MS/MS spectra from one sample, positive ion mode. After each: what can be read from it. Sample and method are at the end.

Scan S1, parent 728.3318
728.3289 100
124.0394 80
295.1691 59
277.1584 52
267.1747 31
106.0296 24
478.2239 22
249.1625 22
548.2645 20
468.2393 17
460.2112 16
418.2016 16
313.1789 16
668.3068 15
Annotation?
Tentative composition C38H50NO13+. tR 4.5 min.
Assigned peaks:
- 106.0296 C6H4NO+
- 124.0394 C6H6NO2+
- 249.1625 C19H21+
- 267.1747 C19H23O+
- 277.1584 C20H21O+
- 295.1691 C20H23O2+
- 313.1789 C20H25O3+
- 548.2645 C32H38NO7+ (loss of C6H12O6)
- 668.3068 C36H46NO11+ (loss of C2H4O2)
- 728.3289 C38H50NO13+ (precursor)

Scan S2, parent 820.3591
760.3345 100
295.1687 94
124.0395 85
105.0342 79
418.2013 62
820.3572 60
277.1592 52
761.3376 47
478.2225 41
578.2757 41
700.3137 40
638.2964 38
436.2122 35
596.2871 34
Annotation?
Likely formula C44H53NO14 ([M+H]+, ion C44H54NO14+). tR 4.5 min.
Assigned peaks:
- 105.0342 C7H5O+
- 124.0395 C6H6NO2+
- 277.1592 C20H21O+
- 295.1687 C20H23O2+
- 638.2964 C35H44NO10+ (loss of C9H10O4)
- 700.3137 C40H46NO10+ (loss of C4H8O4)
- 760.3345 C42H50NO12+ (loss of C2H4O2)
- 820.3572 C44H54NO14+ (precursor)

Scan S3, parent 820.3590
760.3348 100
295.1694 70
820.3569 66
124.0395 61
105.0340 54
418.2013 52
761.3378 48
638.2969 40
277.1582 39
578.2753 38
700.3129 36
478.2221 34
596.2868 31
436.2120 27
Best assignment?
Likely formula C44H53NO14 ([M+H]+, ion C44H54NO14+). tR 4.5 min.
Assigned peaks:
- 105.0340 C7H5O+
- 124.0395 C6H6NO2+
- 277.1582 C20H21O+
- 295.1694 C20H23O2+
- 638.2969 C35H44NO10+ (loss of C9H10O4)
- 700.3129 C40H46NO10+ (loss of C4H8O4)
- 760.3348 C42H50NO12+ (loss of C2H4O2)
- 820.3569 C44H54NO14+ (precursor)

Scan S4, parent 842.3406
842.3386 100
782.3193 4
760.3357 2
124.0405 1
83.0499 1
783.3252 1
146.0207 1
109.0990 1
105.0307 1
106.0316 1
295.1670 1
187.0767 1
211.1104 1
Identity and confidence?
Tentative composition C44H53NNaO14+. Another ion of the same compound would help confirm this. tR 4.5 min.
Assigned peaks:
- 83.0499 C5H7O+
- 105.0307 C5H6NaO+
- 124.0405 C6H6NO2+
- 146.0207 C6H5NNaO2+
- 187.0767 C12H11O2+
- 842.3386 C44H53NNaO14+ (precursor)

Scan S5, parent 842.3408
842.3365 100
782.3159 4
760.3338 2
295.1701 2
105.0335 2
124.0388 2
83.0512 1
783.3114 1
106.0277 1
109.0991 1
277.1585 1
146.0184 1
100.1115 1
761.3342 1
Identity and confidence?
Tentative composition C44H53NNaO14+. Another ion of the same compound would help confirm this. tR 4.5 min.
Assigned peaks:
- 100.1115 C6H14N+
- 105.0335 C7H5O+
- 124.0388 C6H6NO2+
- 295.1701 C20H23O2+
- 842.3365 C44H53NNaO14+ (precursor)

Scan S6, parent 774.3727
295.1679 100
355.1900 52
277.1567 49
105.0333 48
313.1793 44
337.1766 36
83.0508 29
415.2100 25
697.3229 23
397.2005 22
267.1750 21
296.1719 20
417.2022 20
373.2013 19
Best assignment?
Likely formula C40H52O14 ([M+NH4]+, ion C40H56NO14+). tR 4.5 min.
Assigned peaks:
- 105.0333 C7H5O+
- 267.1750 C19H23O+
- 277.1567 C20H21O+
- 295.1679 C20H23O2+
- 313.1793 C20H25O3+
- 337.1766 C22H25O3+
- 355.1900 C22H27O4+
- 397.2005 C24H29O5+
- 415.2100 C24H31O6+
- 417.2022 C27H29O4+
- 697.3229 C38H49O12+ (loss of C2H7NO2)

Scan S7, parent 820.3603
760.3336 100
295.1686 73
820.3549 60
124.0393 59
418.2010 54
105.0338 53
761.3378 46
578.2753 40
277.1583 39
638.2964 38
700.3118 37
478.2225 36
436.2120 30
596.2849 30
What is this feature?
Likely formula C44H53NO14 ([M+H]+, ion C44H54NO14+). tR 4.6 min.
Assigned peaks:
- 105.0338 C7H5O+
- 124.0393 C6H6NO2+
- 277.1583 C20H21O+
- 295.1686 C20H23O2+
- 638.2964 C35H44NO10+ (loss of C9H10O4)
- 700.3118 C40H46NO10+ (loss of C4H8O4)
- 760.3336 C42H50NO12+ (loss of C2H4O2)
- 820.3549 C44H54NO14+ (precursor)

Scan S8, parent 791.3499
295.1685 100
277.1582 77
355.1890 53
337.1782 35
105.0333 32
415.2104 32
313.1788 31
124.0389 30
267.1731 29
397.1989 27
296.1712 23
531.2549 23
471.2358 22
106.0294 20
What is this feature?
Tentative composition C40H55O16+. tR 4.6 min.
Assigned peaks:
- 105.0333 C7H5O+
- 267.1731 C19H23O+
- 277.1582 C20H21O+
- 295.1685 C20H23O2+
- 313.1788 C20H25O3+
- 337.1782 C22H25O3+
- 355.1890 C22H27O4+
- 397.1989 C24H29O5+
- 415.2104 C24H31O6+
- 471.2358 C27H35O7+
- 531.2549 C29H39O9+

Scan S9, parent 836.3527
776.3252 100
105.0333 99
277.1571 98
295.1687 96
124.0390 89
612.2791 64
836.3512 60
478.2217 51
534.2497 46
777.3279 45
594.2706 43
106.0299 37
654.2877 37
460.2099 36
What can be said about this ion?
Likely formula C44H53NO15 ([M+H]+, ion C44H54NO15+). tR 4.6 min.
Assigned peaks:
- 105.0333 C7H5O+
- 106.0299 C6H4NO+
- 124.0390 C6H6NO2+
- 277.1571 C20H21O+
- 295.1687 C20H23O2+
- 460.2099 C28H30NO5+
- 776.3252 C42H50NO13+ (loss of C2H4O2)
- 836.3512 C44H54NO15+ (precursor)

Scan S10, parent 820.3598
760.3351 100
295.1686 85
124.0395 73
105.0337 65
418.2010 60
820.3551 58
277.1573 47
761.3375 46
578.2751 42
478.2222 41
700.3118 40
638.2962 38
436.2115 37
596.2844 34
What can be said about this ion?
Likely formula C44H53NO14 ([M+H]+, ion C44H54NO14+). tR 4.6 min.
Assigned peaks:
- 105.0337 C7H5O+
- 124.0395 C6H6NO2+
- 277.1573 C20H21O+
- 295.1686 C20H23O2+
- 638.2962 C35H44NO10+ (loss of C9H10O4)
- 700.3118 C40H46NO10+ (loss of C4H8O4)
- 760.3351 C42H50NO12+ (loss of C2H4O2)
- 820.3551 C44H54NO14+ (precursor)

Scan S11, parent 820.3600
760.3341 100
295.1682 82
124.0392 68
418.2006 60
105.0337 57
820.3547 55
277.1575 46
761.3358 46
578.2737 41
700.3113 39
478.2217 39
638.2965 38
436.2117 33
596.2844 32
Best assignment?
Likely formula C44H53NO14 ([M+H]+, ion C44H54NO14+). tR 4.6 min.
Assigned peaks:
- 105.0337 C7H5O+
- 124.0392 C6H6NO2+
- 277.1575 C20H21O+
- 295.1682 C20H23O2+
- 418.2006 C26H28NO4+
- 638.2965 C35H44NO10+ (loss of C9H10O4)
- 700.3113 C40H46NO10+ (loss of C4H8O4)
- 760.3341 C42H50NO12+ (loss of C2H4O2)
- 820.3547 C44H54NO14+ (precursor)

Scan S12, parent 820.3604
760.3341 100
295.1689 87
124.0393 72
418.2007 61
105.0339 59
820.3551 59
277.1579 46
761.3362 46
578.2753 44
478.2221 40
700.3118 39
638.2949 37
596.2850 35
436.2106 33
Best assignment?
Likely formula C44H53NO14 ([M+H]+, ion C44H54NO14+). tR 4.6 min.
Assigned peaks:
- 105.0339 C7H5O+
- 124.0393 C6H6NO2+
- 277.1579 C20H21O+
- 295.1689 C20H23O2+
- 418.2007 C26H28NO4+
- 436.2106 C26H30NO5+
- 700.3118 C40H46NO10+ (loss of C4H8O4)
- 760.3341 C42H50NO12+ (loss of C2H4O2)
- 820.3551 C44H54NO14+ (precursor)

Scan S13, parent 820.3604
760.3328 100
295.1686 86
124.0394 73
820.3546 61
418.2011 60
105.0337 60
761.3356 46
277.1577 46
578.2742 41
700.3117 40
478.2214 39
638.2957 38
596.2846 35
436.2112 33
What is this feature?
Likely formula C44H53NO14 ([M+H]+, ion C44H54NO14+). tR 4.6 min.
Assigned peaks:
- 105.0337 C7H5O+
- 124.0394 C6H6NO2+
- 277.1577 C20H21O+
- 295.1686 C20H23O2+
- 700.3117 C40H46NO10+ (loss of C4H8O4)
- 760.3328 C42H50NO12+ (loss of C2H4O2)
- 820.3546 C44H54NO14+ (precursor)

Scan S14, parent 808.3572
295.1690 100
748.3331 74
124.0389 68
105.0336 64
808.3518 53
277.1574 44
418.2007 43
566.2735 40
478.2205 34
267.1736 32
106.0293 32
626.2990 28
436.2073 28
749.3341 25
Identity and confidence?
Tentatively Jatrophane 3, C=C1C(OC(=O)C(C)C)C(O)C(OC(=O)c2cccnc2)C(C)(C)C=CC(C)C(OC(C)=O)C2(O)CC(C)(OC(C)=O)C(OC(=O)c3ccccc3)C2C1OC(C)=O or a related isomer (C43H53NO14, [M+H]+). Likely class: Prenol lipids. tR 4.7 min.
Assigned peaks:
- 105.0336 C7H5O+
- 106.0293 C6H4NO+
- 124.0389 C6H6NO2+
- 267.1736 C19H23O+
- 277.1574 C20H21O+
- 295.1690 C20H23O2+
- 418.2007 C26H28NO4+
- 478.2205 C28H32NO6+
- 626.2990 C34H44NO10+ (loss of C9H10O4)
- 748.3331 C41H50NO12+ (loss of C2H4O2)
- 808.3518 C43H54NO14+ (precursor)

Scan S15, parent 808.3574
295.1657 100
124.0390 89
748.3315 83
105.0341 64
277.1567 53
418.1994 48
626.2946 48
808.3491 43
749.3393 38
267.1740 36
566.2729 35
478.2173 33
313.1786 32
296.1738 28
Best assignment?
Tentatively Jatrophane 3, C=C1C(OC(=O)C(C)C)C(O)C(OC(=O)c2cccnc2)C(C)(C)C=CC(C)C(OC(C)=O)C2(O)CC(C)(OC(C)=O)C(OC(=O)c3ccccc3)C2C1OC(C)=O or a related isomer (C43H53NO14, [M+H]+). Likely class: Prenol lipids. tR 4.7 min.
Assigned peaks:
- 105.0341 C7H5O+
- 124.0390 C6H6NO2+
- 267.1740 C19H23O+
- 277.1567 C20H21O+
- 295.1657 C20H23O2+
- 313.1786 C20H25O3+
- 418.1994 C26H28NO4+
- 748.3315 C41H50NO12+ (loss of C2H4O2)
- 808.3491 C43H54NO14+ (precursor)

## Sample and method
Organism: Euphorbia peplus
Instrument: Maxis II q-TOF
Preparation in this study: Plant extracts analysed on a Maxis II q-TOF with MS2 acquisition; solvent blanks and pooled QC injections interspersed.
Title: Various plant parts
Keywords: Euphorbia, LC-MS
MassIVE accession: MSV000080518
